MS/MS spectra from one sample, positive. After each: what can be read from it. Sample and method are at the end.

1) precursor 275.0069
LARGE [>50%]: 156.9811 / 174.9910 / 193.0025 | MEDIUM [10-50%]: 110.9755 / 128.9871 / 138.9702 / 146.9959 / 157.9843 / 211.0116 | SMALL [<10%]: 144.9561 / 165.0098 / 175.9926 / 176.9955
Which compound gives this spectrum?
Likely metal adduct ion. It comes off at 22 s.

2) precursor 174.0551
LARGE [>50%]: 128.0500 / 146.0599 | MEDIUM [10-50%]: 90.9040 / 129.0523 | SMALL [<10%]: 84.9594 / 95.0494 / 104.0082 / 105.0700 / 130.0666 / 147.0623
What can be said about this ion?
[M+H]+ of C10H7NO2; best candidate, uncertain: 2-quinolinecarboxylic acid, O=C(O)c1ccc2ccccc2n1. It comes off at 82 s.
Assigned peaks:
  146.0599 C9H8NO+ (CO lost)
  128.0500 C9H6N+ (CH2O2 lost)
Possible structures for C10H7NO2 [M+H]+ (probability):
  2-quinolinecarboxylic acid, O=C(O)c1ccc2ccccc2n1 0.64
  none of these 0.36

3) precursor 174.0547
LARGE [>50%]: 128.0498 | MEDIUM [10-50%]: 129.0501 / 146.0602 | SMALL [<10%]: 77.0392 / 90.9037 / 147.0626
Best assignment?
[M+H]+ of C10H7NO2; best candidate, uncertain: 2-quinolinecarboxylic acid, O=C(O)c1ccc2ccccc2n1. It comes off at 84 s.
Assigned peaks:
  146.0602 C9H8NO+ (CO lost)
  128.0498 C9H6N+ (CH2O2 lost)
Possible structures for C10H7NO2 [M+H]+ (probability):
  2-quinolinecarboxylic acid, O=C(O)c1ccc2ccccc2n1 0.64
  none of these 0.36

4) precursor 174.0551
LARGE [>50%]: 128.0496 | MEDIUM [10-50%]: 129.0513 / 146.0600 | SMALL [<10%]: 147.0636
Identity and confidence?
[M+H]+ of C10H7NO2; best candidate, uncertain: 2-quinolinecarboxylic acid, O=C(O)c1ccc2ccccc2n1. It comes off at 87 s.
Assigned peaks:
  146.0600 C9H8NO+ (CO lost)
  128.0496 C9H6N+ (CH2O2 lost)
Possible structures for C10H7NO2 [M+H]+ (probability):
  2-quinolinecarboxylic acid, O=C(O)c1ccc2ccccc2n1 0.64
  none of these 0.36

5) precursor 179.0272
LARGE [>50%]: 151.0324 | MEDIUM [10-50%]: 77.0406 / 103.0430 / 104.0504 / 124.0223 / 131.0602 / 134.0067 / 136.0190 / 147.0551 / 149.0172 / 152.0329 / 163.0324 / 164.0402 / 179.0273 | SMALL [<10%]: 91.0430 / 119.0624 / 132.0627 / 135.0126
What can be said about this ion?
Best ion formula, uncertain: C8H7N2OS+. It comes off at 159 s.
Assigned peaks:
  179.0273 C8H7N2OS+ precursor
  151.0324 C7H7N2S+ (CO lost)
  149.0172 C7H5N2S+ (CH2O lost)
  147.0551 C8H7N2O+ (S lost)
  134.0067 C7H4NS+ (CH3NO lost)
  131.0602 C8H7N2+ (OS lost)
  124.0223 C6H6NS+ (C2HNO lost)
  104.0504 C7H6N+ (CHNOS lost)

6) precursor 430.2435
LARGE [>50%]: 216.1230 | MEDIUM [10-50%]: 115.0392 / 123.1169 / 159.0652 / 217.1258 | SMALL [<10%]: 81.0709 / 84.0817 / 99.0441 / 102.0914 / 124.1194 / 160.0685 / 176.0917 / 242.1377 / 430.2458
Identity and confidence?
Likely COC(=O)CCC(=O)OCCN1C(C)(C)CC(OC(=O)CCC(=O)OC)CC1(C)C (C21H35NO8, [M+H]+). Likely class: Carboxylic acids and derivatives. It comes off at 209 s.
Assigned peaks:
  430.2458 C21H36NO8+ precursor
  216.1230 C10H18NO4+
  159.0652 C7H11O4+ from *CCOC(=O)CCC(=O)OC
  123.1169 C9H15+
  115.0392 C5H7O3+ from *C(=O)CCC(=O)OC
  102.0914 C5H12NO+
  99.0441 C5H7O2+
  84.0817 C5H10N+ tetrahydropyridinium (piperidine type)
Possible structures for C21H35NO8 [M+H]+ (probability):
  COC(=O)CCC(=O)OCCN1C(C)(C)CC(OC(=O)CCC(=O)OC)CC1(C)C 0.78
  none of these 0.22

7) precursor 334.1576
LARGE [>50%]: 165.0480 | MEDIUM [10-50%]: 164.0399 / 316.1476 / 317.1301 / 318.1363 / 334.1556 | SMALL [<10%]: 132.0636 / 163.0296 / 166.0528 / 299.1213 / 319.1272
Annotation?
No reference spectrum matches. Candidate ion formulas, none certain: C17H24N3O2S+ (71% of fragment height). If right, neutral C17H23N3O2S, [M+H]+. Under C17H24N3O2S+: assigned ions: 316.1476 C17H22N3OS+, 299.1213 C17H19N2OS+. Losses from the precursor: H2O to 316.1476. It comes off at 221 s.

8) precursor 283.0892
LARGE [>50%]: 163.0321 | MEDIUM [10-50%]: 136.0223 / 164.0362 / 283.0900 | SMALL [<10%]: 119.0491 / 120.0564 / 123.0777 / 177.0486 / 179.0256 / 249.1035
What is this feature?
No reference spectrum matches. Candidate ion formulas, none certain: C16H15N2OS+ (62% of fragment height). It comes off at 231 s.

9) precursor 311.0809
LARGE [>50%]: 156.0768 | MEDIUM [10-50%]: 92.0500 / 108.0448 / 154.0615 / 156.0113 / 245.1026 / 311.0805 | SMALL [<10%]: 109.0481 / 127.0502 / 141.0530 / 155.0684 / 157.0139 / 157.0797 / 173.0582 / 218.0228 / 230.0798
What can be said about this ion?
Likely Sulfadimethoxine, COc1cc(NS(=O)(=O)c2ccc(N)cc2)nc(OC)n1 (C12H14N4O4S, [M+H]+). Likely class: Benzene and substituted derivatives. It comes off at 234 s.
Assigned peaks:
  311.0805 C12H15N4O4S+ precursor
  218.0228 C6H8N3O4S+ from *S(=O)(=O)Nc1cc(OC)nc(OC)n1
  156.0768 C6H10N3O2+ from *Nc1cc(OC)nc(OC)n1
  156.0113 C6H6NO2S+ from *S(=O)(=O)c1ccc(N)cc1
  154.0615 C6H8N3O2+ from *Nc1cc(OC)nc(OC)n1
  108.0448 C6H6NO+
  92.0500 C6H6N+ from *c1ccc(N)cc1
Possible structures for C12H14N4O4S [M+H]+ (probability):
  Sulfadimethoxine, COc1cc(NS(=O)(=O)c2ccc(N)cc2)nc(OC)n1 0.79
  sulphamoprine, COc1cc(OC)nc(NS(=O)(=O)c2ccc(N)cc2)n1 0.09
  Sulfadoxine, COc1ncnc(NS(=O)(=O)c2ccc(N)cc2)c1OC 0.05
  none of these 0.07

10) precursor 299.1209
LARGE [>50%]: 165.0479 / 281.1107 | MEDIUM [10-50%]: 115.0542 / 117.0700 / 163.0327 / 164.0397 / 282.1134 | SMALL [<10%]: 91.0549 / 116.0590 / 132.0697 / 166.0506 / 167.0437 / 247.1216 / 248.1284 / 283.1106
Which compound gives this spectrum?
[M+H]+ of C17H18N2OS; best candidate, uncertain: Cc1ccc2nc(SCC(C)(O)c3ccccc3)[nH]c2c1. Likely class: Benzimidazoles. It comes off at 237 s.
Assigned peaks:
  281.1107 C17H17N2S+ (H2O lost)
  164.0397 C8H8N2S+•
  163.0327 C8H7N2S+
  117.0700 C9H9+
  115.0542 C9H7+
Possible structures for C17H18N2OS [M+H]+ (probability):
  Cc1ccc2nc(SCC(C)(O)c3ccccc3)[nH]c2c1 0.64
  none of these 0.36

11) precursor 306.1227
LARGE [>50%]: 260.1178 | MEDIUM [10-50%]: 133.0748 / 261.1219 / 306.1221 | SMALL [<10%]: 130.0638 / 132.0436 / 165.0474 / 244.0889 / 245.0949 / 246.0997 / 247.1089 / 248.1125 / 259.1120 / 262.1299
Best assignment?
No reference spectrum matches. Candidate ion formulas, none certain: C18H16N3O2+ (38% of fragment height). Losses from the precursor: CH2O2 to 260.1178. It comes off at 262 s.

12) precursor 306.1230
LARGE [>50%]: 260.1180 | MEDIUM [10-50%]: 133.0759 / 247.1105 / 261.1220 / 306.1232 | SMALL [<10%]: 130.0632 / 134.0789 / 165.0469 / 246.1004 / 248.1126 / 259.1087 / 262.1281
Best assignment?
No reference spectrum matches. Candidate ion formulas, none certain: C18H16N3O2+ (43% of fragment height); C10H20N5O4S+ (48% of fragment height). If right, neutral C18H15N3O2, [M+H]+. Under C18H16N3O2+: fragments: 260.1180 C17H14N3+, 133.0759 C8H9N2+. Losses from the precursor: CH2O2 to 260.1180. It comes off at 263 s.

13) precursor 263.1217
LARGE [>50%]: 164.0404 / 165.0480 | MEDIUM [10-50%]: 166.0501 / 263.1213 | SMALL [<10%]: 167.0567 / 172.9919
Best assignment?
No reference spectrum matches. Candidate ion formulas, none certain: C14H19N2OS+ (73% of fragment height). If right, neutral C14H18N2OS, [M+H]+. It comes off at 270 s.

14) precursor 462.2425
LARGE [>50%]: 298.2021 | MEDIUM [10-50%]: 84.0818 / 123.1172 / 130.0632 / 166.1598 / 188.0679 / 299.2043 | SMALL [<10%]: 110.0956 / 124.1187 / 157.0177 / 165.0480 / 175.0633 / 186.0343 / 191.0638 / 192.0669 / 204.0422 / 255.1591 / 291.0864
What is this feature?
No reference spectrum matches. No formula scored well. Small ions: 166.1598 C11H20N+, 123.1172 C9H15+. It comes off at 275 s.

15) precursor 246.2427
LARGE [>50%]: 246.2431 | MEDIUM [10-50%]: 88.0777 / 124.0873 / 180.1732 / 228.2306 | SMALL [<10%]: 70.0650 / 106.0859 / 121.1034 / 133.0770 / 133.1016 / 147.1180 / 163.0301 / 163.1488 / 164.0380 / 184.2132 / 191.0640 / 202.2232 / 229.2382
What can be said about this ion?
Best ion formula, uncertain: C14H32NO2+. It comes off at 276 s.

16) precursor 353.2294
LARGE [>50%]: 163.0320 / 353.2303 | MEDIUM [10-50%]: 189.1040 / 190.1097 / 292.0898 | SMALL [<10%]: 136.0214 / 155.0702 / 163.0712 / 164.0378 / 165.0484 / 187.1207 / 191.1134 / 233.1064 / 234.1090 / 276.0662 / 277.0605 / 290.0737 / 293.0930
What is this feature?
Composition C18H34NaO5+; not identified further. This scan alone may not settle the call. Much of the strong signal is not assigned to this ion. It comes off at 283 s.

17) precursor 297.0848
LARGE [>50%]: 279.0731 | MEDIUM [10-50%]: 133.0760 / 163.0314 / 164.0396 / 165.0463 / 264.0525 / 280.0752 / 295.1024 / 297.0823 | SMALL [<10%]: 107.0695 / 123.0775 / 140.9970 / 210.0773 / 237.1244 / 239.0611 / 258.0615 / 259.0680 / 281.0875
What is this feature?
Composition C14H12F3N2O2+; not identified further. This scan alone may not settle the call. It comes off at 296 s.

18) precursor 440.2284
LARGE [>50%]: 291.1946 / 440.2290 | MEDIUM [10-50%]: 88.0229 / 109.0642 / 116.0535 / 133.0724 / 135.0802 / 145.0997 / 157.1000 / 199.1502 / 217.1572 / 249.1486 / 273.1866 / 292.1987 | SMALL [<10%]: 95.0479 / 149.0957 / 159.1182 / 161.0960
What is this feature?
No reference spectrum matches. No formula scored well. It comes off at 310 s.

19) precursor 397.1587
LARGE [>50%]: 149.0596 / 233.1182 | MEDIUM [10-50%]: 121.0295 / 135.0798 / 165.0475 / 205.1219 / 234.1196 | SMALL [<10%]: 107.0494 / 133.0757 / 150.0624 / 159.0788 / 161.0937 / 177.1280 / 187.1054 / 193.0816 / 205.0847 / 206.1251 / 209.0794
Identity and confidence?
Best ion formula, uncertain: C22H25N2O3S+. It comes off at 312 s.
Assigned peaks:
  233.1182 C14H17O3+
  205.1219 C13H17O2+
  177.1280 C12H17O+
  149.0596 C9H9O2+
  135.0798 C9H11O+
  133.0757 C8H9N2+
  121.0295 C7H5O2+
  107.0494 C7H7O+

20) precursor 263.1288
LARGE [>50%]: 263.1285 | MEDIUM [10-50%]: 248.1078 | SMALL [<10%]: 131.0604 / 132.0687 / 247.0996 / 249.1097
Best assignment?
Best ion formula, uncertain: C15H19O4+. This scan alone may not settle the call. It comes off at 313 s.

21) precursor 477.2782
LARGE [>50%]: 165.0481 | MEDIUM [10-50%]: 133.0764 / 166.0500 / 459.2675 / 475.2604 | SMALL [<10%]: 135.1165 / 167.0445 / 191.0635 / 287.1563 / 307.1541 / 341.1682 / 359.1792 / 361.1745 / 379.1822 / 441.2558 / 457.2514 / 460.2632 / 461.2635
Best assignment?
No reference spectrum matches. No formula scored well. Losses from the precursor: H2O to 459.2675. Small ions: 133.0764 C8H9N2+. It comes off at 324 s.

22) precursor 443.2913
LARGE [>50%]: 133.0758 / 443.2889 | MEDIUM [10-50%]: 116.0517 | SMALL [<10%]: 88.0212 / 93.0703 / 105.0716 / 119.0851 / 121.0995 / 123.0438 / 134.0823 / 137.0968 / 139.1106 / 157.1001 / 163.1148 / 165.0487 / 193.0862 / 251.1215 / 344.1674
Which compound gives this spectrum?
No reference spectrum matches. No formula scored well. Small ions: 137.0968 C9H13O+, 133.0758 C8H9N2+, 119.0851 C9H11+, 93.0703 C7H9+. It comes off at 326 s.

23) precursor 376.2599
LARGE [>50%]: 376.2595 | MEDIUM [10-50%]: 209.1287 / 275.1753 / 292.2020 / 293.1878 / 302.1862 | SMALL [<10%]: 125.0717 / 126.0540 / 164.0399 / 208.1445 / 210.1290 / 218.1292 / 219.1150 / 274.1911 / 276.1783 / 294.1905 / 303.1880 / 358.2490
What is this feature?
Likely CC(C)(C)C(=O)Nc1cc(NC(=O)C(C)(C)C)cc(NC(=O)C(C)(C)C)c1 (C21H33N3O3, [M+H]+). Likely class: Benzene and substituted derivatives. It comes off at 334 s.
Assigned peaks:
  376.2595 C21H34N3O3+ precursor
  358.2490 C21H32N3O2+ (H2O lost)
  302.1862 C17H24N3O2+ (C4H10O lost)
  293.1878 C16H25N2O3+ (C5H9N lost)
  292.2020 C16H26N3O2+ from *Nc1cc(NC(=O)C(C)(C)C)cc(NC(=O)C(C)(C)C)c1
  275.1753 C16H23N2O2+ from *c1cc(NC(=O)C(C)(C)C)cc(NC(=O)C(C)(C)C)c1
  274.1911 C16H24N3O+
  218.1292 C12H16N3O+
  209.1287 C11H17N2O2+
  208.1445 C11H18N3O+
  125.0717 C6H9N2O+
Possible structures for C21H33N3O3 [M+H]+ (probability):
  CC(C)(C)C(=O)Nc1cc(NC(=O)C(C)(C)C)cc(NC(=O)C(C)(C)C)c1 0.71
  none of these 0.29

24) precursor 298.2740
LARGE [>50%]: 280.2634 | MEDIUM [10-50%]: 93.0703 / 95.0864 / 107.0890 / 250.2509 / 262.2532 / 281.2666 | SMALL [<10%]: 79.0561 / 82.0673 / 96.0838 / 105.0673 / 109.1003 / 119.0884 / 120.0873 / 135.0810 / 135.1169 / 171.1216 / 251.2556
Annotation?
A weak lead: SPB 18:2;O2, C18H35NO2, [M+H]+. This scan alone may not settle the call. It comes off at 343 s.
Assigned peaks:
  280.2634 C18H34NO+ (H2O lost)
  262.2532 C18H32N+ (2 H2O lost)
  135.1169 C10H15+
  135.0810 C9H11O+
  95.0864 C7H11+
  93.0703 C7H9+

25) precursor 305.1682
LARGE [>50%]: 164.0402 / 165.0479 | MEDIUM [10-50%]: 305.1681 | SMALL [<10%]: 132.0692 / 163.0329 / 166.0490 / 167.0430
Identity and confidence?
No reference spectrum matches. Candidate ion formulas, none certain: C17H25N2OS+ (81% of fragment height). If right, neutral C17H24N2OS, [M+H]+. It comes off at 351 s.

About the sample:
Sample origin: Ceratotherium simum simum
Acquired on: maXis
Preparation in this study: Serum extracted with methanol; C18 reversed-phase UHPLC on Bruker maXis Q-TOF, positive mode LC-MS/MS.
Material: serum
Extract: methanol
Treatment: digested
Study: SD Zoo - Rhino serum - 2020
